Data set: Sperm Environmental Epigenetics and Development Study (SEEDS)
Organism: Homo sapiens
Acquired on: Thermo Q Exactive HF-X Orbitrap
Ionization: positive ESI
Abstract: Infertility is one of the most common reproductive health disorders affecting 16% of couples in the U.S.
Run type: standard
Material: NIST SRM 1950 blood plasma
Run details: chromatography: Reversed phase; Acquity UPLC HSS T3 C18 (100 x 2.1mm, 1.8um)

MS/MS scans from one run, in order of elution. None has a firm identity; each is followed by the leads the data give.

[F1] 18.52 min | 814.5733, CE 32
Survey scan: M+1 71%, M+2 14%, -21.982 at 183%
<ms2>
  <p mass_to_charge="67.054" I="9" assignment="C5H7+"/>
  <p mass_to_charge="81.070" I="11" assignment="C6H9+"/>
  <p mass_to_charge="86.096" I="45" assignment="C5H12N+"/>
  <p mass_to_charge="95.086" I="11" assignment="C7H11+"/>
  <p mass_to_charge="146.982" I="100" assignment="C2H5NaO4P+"/>
  <p mass_to_charge="184.074" I="22"/>
  <p mass_to_charge="185.077" I="8"/>
  <p mass_to_charge="631.506" I="24"/>
  <p mass_to_charge="755.500" I="47" assignment="C43H73NaO7P+"/>
  <p mass_to_charge="814.572" I="24" assignment="C46H82NNaO7P+ precursor"/>
</ms2>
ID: Tentatively the lipid PC O-38:6 (C46H82NO7P, [M+Na]+). A better scan would help confirm this. Confidence 0.67.

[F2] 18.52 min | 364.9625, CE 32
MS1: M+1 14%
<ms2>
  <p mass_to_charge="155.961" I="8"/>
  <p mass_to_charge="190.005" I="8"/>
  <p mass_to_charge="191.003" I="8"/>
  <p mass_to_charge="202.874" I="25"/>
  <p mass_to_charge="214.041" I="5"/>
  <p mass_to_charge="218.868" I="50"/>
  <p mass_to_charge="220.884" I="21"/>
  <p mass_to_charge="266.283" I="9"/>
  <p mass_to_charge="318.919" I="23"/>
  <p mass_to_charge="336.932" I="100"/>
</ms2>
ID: Reads as inorganic or metal-containing ion. A better scan would help confirm this. Confidence 0.78.

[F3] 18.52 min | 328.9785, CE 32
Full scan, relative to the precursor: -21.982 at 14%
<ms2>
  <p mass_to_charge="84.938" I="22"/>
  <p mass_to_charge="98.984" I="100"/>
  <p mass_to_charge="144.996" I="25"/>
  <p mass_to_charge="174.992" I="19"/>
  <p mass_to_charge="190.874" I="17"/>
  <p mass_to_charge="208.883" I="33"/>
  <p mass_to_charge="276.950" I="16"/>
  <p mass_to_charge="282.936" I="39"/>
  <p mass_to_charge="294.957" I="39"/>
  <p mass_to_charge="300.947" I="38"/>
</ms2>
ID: Reads as inorganic or metal-containing ion. Confidence 0.80.
